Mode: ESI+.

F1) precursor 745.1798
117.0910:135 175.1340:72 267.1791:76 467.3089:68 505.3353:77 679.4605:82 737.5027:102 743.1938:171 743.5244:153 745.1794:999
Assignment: Fragments with one fitting formula: 117.0910 C6H13O2+. No confident formula. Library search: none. tR 521 s.

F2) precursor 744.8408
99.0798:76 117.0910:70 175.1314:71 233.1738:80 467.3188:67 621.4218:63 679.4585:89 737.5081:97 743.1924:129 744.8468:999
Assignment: Fragments with one fitting formula: 117.0910 C6H13O2+. No confident formula. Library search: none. tR 521 s.

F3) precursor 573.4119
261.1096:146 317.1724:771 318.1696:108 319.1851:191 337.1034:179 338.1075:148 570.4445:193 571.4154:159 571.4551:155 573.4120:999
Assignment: Best ion formula, uncertain: C35H57O6+. A better scan would help confirm this. tR 521 s.

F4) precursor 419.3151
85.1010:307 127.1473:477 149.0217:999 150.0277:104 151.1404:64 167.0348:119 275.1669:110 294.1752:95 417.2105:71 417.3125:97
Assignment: Composition C26H43O4+; not identified further. A better scan would help confirm this. Some main peaks are unassigned, so the spectrum may be mixed. tR 522 s.

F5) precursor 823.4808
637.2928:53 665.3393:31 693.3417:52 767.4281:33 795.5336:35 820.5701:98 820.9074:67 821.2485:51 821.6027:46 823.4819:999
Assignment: Best ion formula, uncertain: C42H72NaO14+. A better scan would help confirm this. tR 525 s.

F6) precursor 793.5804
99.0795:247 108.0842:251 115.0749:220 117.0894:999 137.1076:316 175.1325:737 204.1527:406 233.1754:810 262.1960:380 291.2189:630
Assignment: Fragments with one fitting formula: 137.1076 C8H13N2+. No confident formula. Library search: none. tR 526 s.

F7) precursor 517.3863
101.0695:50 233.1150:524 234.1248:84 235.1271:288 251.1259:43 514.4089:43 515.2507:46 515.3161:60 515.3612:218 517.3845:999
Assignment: C30H54NaO5+; most likely C30H54O5 as [M+Na]+. No structure assigned. A better scan would help confirm this. Estimated probability 0.82. tR 527 s.
Peak formulas, by exact mass: 233.1150 C12H18NaO3+; 234.1248 C14H18O3+•; 251.1259 C12H20NaO4+; 517.3845 C30H54NaO5+ precursor

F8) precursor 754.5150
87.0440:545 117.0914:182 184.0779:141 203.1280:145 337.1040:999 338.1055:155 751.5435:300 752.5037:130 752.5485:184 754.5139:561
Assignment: Fragments with one fitting formula: 117.0914 C6H13O2+, 87.0440 C4H7O2+. No confident formula. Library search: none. tR 528 s.

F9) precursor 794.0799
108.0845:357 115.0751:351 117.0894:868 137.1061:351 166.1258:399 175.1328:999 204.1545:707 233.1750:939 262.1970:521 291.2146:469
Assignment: No confident formula. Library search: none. tR 528 s.

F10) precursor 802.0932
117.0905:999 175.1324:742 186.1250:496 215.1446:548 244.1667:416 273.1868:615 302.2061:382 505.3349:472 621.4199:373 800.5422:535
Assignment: No confident formula. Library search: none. tR 529 s.

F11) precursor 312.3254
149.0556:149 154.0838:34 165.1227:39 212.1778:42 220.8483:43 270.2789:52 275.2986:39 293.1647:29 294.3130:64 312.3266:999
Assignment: Best ion formula, uncertain: C20H42NO+. A better scan would help confirm this. tR 531 s.

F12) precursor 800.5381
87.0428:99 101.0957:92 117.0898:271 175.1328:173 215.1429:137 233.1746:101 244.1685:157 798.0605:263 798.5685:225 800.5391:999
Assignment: Best ion formula, uncertain: C43H79NO10P+. A better scan would help confirm this. tR 532 s.

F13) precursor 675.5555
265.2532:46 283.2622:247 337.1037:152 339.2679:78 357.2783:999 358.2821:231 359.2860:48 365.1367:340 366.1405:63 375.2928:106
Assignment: Best ion formula, uncertain: C42H75O6+. Estimated probability 0.68. tR 534 s.
Peak formulas, by exact mass: 265.2532 C18H33O+; 283.2622 C18H35O2+; 339.2679 C24H35O+; 357.2783 C24H37O2+
Chance of each structure for C42H74O6 [M+H]+: CCCCCCC(O)CCCCCCCCCCC(=O)OC1CCC2(C)C(CCC3C2CC(O)C2(C)C(C(C)CCC(=O)O)CCC32)C1 (in silico), p=0.07; CCCCCCC(O)CCCCCCCCCCC(=O)OC1CCC2(C)C(C1)CC(O)C1C2CCC2(C)C(C(C)CCC(=O)O)CCC12 (in silico), p=0.04; other, p=0.89

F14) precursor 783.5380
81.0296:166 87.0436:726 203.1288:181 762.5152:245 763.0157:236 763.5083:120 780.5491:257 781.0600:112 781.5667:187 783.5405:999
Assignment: Fragments with one fitting formula: 87.0436 C4H7O2+. No confident formula. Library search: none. tR 535 s.

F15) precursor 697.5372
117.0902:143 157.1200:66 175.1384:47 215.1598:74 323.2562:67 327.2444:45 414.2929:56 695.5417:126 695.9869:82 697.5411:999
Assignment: No confident formula. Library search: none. tR 536 s.

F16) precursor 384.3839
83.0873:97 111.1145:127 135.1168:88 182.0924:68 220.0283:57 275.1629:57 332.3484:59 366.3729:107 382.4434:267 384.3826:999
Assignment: Composition C24H50NO2+; not identified further. tR 536 s.

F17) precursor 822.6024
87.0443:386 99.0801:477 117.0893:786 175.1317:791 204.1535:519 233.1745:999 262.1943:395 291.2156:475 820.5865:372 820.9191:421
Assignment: Fragments with one fitting formula: 87.0443 C4H7O2+. No confident formula. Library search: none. tR 537 s.

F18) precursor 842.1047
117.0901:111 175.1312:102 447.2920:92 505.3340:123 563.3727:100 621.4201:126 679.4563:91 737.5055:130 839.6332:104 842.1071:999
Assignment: No confident formula. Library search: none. tR 538 s.

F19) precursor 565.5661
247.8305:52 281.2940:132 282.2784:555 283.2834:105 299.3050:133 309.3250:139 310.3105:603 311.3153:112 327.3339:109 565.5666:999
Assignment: [M+H]+ of C36H72N2O2; probably N-[2-(hexadecanoylamino)ethyl]octadecanamide, CCCCCCCCCCCCCCCCCC(=O)NCCNC(=O)CCCCCCCCCCCCCCC or a near isomer. A better scan would help confirm this. Estimated probability 0.71. tR 539 s.
Peak formulas, by exact mass: 281.2940 C18H37N2+; 282.2784 C18H36NO+; 299.3050 C18H39N2O+; 309.3250 C20H41N2+; 310.3105 C20H40NO+; 565.5666 C36H73N2O2+ precursor
Chance of each structure for C36H72N2O2 [M+H]+: N-[2-(hexadecanoylamino)ethyl]octadecanamide, CCCCCCCCCCCCCCCCCC(=O)NCCNC(=O)CCCCCCCCCCCCCCC, p=0.71; other, p=0.29

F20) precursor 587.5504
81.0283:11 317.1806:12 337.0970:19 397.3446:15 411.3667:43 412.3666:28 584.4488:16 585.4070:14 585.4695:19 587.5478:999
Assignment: Composition C36H72N2NaO2+; not identified further. Another ion of the same compound would help confirm this. tR 540 s.

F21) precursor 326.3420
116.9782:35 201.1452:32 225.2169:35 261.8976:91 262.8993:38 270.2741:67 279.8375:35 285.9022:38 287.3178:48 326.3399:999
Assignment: Best ion formula, uncertain: C21H44NO+. A better scan would help confirm this. tR 540 s.

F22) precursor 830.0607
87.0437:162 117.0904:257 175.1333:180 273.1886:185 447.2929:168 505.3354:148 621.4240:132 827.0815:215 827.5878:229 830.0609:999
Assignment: Fragments with one fitting formula: 87.0437 C4H7O2+. No confident formula. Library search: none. tR 543 s.

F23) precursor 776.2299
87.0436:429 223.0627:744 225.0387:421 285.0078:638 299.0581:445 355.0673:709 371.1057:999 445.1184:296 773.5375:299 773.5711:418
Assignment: Likely siloxane background ion. A better scan would help confirm this. Estimated probability 0.93. tR 543 s.

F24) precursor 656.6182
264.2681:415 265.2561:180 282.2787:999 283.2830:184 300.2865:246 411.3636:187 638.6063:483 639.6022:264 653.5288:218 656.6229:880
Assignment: Neutral losses: H2O to 638.6063. Candidate ion formulas, none certain: C40H82NO5+ 0.67. The first would be C40H81NO5 as [M+H]+. Under C40H82NO5+: main product ions: 638.6063 C40H80NO4+, 282.2787 C18H36NO+, 264.2681 C18H34N+. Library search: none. tR 545 s.

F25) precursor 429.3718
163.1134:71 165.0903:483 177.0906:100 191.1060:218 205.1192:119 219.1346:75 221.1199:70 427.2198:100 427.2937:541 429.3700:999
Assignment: Composition C29H49O2+; not identified further. tR 546 s.

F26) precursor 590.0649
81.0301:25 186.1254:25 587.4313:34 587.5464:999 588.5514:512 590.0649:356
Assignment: Likely inorganic or metal-containing ion. A better scan would help confirm this. Estimated probability 0.78. tR 547 s.

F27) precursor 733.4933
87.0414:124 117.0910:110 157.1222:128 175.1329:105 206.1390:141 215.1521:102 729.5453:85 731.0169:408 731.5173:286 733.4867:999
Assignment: Fragments with one fitting formula: 157.1222 C9H17O2+, 117.0910 C6H13O2+. No confident formula. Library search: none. tR 548 s.

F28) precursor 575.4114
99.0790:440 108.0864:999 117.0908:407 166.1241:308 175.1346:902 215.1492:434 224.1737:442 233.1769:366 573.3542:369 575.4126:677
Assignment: No confident formula. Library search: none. tR 552 s.

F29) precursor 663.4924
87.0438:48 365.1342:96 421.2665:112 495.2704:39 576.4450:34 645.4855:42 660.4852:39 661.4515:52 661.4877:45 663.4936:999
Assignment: Best ion formula, uncertain: C36H68N2NaO7+. A better scan would help confirm this. tR 552 s.

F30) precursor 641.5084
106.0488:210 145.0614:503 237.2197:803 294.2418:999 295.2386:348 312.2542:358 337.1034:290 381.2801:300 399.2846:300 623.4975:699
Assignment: C36H69N2O7+; most likely C36H68N2O7 as [M+H]+. No structure assigned. Class: Carboxylic acids and derivatives. Estimated probability 0.92. tR 552 s.
Peak formulas, by exact mass: 106.0488 C3H8NO3+; 145.0614 C5H9N2O3+; 237.2197 C16H29O+; 294.2418 C18H32NO2+; 295.2386 C17H31N2O2+; 312.2542 C18H34NO3+; 399.2846 C21H39N2O5+; 623.4975 C36H67N2O6+ loss of H2O
Chance of each structure for C36H68N2O7 [M+H]+: Topostin D (D640), CCCCCCCCCCCCCC(CC(=O)NCC(=O)NC(CO)C(=O)O)OC(=O)CCCCCCCCCCCC(C)C, p=0.14; CC(C)CCCCCCCCCCCC(=O)OC(CCCCCCCCCCC(C)C)CC(=O)NCC(=O)NC(CO)C(=O)O, p=0.14; NAGlySer 15:0/16:0, CCCCCCCCCCCCCCC(=O)OC(CCCCCCCC)CCCCCCC(=O)NCC(=O)NC(CO)C(=O)O, p=0.04; other, p=0.68

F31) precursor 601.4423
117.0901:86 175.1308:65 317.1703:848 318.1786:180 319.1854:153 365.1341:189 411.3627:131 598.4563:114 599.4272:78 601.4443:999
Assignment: Best ion formula, uncertain: C37H61O6+. A better scan would help confirm this. Some main peaks are unassigned, so the spectrum may be mixed. tR 553 s.

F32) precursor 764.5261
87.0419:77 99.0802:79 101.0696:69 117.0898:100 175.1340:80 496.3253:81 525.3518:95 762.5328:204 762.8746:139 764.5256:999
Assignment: Best ion formula, uncertain: C43H75NO8P+. A better scan would help confirm this. tR 554 s.

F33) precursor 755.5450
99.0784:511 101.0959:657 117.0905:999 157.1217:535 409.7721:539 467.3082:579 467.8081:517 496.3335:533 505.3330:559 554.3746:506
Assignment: No confident formula. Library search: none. tR 555 s.

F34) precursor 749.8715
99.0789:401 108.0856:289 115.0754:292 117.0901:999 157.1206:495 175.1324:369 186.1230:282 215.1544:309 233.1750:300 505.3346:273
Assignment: Fragments with one fitting formula: 115.0754 C6H11O2+. No confident formula. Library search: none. tR 556 s.

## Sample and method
Source: Homo sapiens
Instrument: maXis
Material: feces
Title: Danone fermentation study
Tags: fecal, fermentation, fermented foods
